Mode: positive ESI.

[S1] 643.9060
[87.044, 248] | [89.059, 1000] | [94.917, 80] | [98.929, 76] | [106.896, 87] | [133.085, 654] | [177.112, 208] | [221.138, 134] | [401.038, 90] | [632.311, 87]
No confident match or formula. The spectrum may be mixed. Retention time: 283 s. Collision energy 35.

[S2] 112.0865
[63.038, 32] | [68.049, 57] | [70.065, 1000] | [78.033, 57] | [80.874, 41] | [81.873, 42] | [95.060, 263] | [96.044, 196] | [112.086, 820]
Likely formula C5H9N3 ([M+H]+, ion C5H10N3+). Confidence 0.72. Retention time: 281 s. Collision energy 35.
Peaks:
- m/z 68.049 C4H6N+ loss of CH4N2
- m/z 70.065 C4H8N+ loss of CH2N2
- m/z 95.060 C5H7N2+ loss of NH3
- m/z 112.086 C5H10N3+ (precursor)
Possible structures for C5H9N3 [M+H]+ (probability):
- 2,5-dihydropyrrole-1-carboximidamide, N=C(N)N1CC=CC1: 0.29
- 5-imino-3,4-dihydro-2H-pyridin-6-amine, N=C1CCCN=C1N: 0.06
- none of these: 0.65

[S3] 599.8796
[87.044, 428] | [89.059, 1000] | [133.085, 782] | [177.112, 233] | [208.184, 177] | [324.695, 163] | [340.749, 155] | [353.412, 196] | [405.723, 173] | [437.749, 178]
No confident match or formula. The spectrum may be mixed. Retention time: 283 s. Collision energy 35.

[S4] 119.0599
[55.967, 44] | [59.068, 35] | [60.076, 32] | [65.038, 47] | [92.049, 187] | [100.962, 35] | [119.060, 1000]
Tentatively 7-Azaindole, c1cnc2[nH]ccc2c1 (C7H6N2, [M+H]+). Confidence 0.53. Retention time: 281 s. Collision energy 35.
Peaks:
- m/z 65.038 C5H5+ loss of C2H2N2
- m/z 92.049 C6H6N+ loss of HCN
- m/z 119.060 C7H7N2+ (precursor)
Possible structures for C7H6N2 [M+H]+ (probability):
- 7-Azaindole, c1cnc2[nH]ccc2c1: 0.53
- Indazole, c1ccc2[nH]ncc2c1: 0.03
- none of these: 0.44

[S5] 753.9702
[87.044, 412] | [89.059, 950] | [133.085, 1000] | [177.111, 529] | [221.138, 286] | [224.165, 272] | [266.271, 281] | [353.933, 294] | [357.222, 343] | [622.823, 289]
Unknown. The spectrum may be mixed. Retention time: 283 s. Collision energy 35.

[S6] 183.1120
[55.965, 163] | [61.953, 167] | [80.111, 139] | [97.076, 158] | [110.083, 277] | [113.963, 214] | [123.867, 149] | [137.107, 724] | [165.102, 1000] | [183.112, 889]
Likely formula C9H14N2O2 ([M+H]+, ion C9H15N2O2+). Confidence 0.85. Retention time: 282 s. Collision energy 35.
Peaks:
- m/z 97.076 C5H9N2+ loss of C4H6O2
- m/z 137.107 C8H13N2+ loss of CH2O2
- m/z 165.102 C9H13N2O+ loss of H2O
- m/z 183.112 C9H15N2O2+ (precursor)

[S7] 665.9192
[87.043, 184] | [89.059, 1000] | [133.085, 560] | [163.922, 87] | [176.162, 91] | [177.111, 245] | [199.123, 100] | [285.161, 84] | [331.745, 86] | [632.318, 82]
No annotation. The spectrum may be mixed. Retention time: 281 s. Collision energy 35.

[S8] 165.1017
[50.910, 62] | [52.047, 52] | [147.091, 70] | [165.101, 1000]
Likely formula C9H12N2O ([M+H]+, ion C9H13N2O+). Retention time: 283 s. Collision energy 35.

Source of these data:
Organism or sample type: Homo sapiens
Mass spectrometer: Obitrap ID-X Tribrid
Sample: decomposition stage: Skeletonised; time: 219 days post-mortem; material: tibial bone; clinical group: deceased body donor; method: HILIC, positive ESI, metabolomics
Study: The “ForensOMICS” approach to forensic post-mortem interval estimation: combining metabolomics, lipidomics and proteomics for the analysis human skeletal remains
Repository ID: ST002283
